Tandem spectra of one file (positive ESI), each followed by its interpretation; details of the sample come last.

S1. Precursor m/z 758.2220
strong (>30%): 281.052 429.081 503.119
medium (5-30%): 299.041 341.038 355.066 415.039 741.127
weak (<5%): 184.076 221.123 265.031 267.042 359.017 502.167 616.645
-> Reads as siloxane background ion. A better scan would help confirm this. Retention 1368 s.

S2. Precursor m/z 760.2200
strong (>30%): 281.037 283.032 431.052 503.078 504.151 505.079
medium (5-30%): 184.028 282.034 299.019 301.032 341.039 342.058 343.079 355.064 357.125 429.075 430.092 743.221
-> Reads as siloxane background ion. A better scan would help confirm this. Retention 1370 s.

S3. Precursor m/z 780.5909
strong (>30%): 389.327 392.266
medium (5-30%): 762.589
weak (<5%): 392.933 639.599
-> Tentative composition C45H83NO7P+. A better scan would help confirm this. Retention 1371 s.

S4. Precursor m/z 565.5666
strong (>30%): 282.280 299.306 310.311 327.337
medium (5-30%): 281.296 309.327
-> [M+H]+ of C36H72N2O2; probably N-[2-(hexadecanoylamino)ethyl]octadecanamide, CCCCCCCCCCCCCCCCCC(=O)NCCNC(=O)CCCCCCCCCCCCCCC or a near isomer. Likely class: Fatty Acyls. Retention 1375 s.
Ranked candidates for C36H72N2O2 [M+H]+: N-[2-(hexadecanoylamino)ethyl]octadecanamide, CCCCCCCCCCCCCCCCCC(=O)NCCNC(=O)CCCCCCCCCCCCCCC (73%); other (27%)
Peaks: m/z 281.296 C18H37N2+; m/z 282.280 C18H36NO+; m/z 299.306 C18H39N2O+; m/z 309.327 C20H41N2+; m/z 310.311 C20H40NO+; m/z 327.337 C20H43N2O+

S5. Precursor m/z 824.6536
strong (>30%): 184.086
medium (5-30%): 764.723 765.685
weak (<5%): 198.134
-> Tentatively the lipid PC 40:2 (C48H92NO8P, [M+H-H2O]+). A better scan would help confirm this. Retention 1388 s.

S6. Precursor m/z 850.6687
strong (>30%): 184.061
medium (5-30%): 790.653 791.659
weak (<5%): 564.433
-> C50H93NO7P+; most likely C50H92NO7P as [M+H]+. No structure assigned. A better scan would help confirm this. Retention 1388 s.
Peaks: m/z 184.061 C8H10NO4+; m/z 791.659 C48H90NO5P+•

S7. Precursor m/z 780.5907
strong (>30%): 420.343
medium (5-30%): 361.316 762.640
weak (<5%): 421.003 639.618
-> Tentative composition C45H83NO7P+. A better scan would help confirm this. Retention 1389 s.

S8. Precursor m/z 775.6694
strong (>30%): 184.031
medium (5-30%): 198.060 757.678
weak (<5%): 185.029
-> Tentative composition C44H92N2O6P+. Retention 1391 s.

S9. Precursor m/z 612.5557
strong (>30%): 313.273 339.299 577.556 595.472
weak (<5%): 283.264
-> Composition C37H74NO5+; not identified further. Retention 1402 s.

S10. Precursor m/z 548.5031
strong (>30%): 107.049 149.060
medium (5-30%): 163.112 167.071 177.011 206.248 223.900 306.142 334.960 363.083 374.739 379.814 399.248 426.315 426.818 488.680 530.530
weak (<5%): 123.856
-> [M+NH4]+ of C35H62O3; probably Irganox 1076, CCCCCCCCCCCCCCCCCCOC(=O)CCc1cc(C(C)(C)C)c(O)c(C(C)(C)C)c1 or a near isomer. Likely class: Fatty Acyls. A better scan would help confirm this. Retention 1409 s.
Ranked candidates for C35H62O3 [M+NH4]+: Irganox 1076, CCCCCCCCCCCCCCCCCCOC(=O)CCc1cc(C(C)(C)C)c(O)c(C(C)(C)C)c1 (78%); other (22%)
Peaks: m/z 107.049 C7H7O+; m/z 149.060 C9H9O2+; m/z 163.112 C11H15O+; m/z 167.071 C9H11O3+

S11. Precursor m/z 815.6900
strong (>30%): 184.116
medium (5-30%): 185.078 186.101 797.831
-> Tentative composition C47H94N2O6P+. What was isolated is the M+2 isotope of that ion. Retention 1413 s.

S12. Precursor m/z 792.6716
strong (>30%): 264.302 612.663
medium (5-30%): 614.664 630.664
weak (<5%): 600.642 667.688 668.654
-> Tentative composition C48H90NO7+. Another ion of the same compound would help confirm this. Retention 1415 s.

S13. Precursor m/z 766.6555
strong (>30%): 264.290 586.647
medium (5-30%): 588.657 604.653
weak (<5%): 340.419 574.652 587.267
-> Composition C46H88NO7+; not identified further. A better scan would help confirm this. Retention 1418 s.

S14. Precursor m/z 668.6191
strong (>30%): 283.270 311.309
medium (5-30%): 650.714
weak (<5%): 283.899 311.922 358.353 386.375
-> Tentative composition C41H82NO5+. Some main peaks are unassigned, so the spectrum may be mixed. Retention 1435 s.

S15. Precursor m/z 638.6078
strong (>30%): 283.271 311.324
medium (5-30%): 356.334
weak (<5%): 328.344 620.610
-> Tentative composition C40H80NO4+. A better scan would help confirm this. Some main peaks are unassigned, so the spectrum may be mixed. Retention 1436 s.

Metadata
Acquired on: LTQ Velos ETD
Study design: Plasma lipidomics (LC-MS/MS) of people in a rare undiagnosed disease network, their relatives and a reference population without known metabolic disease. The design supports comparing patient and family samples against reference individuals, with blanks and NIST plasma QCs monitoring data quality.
Run type: pooled QC
Method: LC-MS/MS lipidomics positive mode
Data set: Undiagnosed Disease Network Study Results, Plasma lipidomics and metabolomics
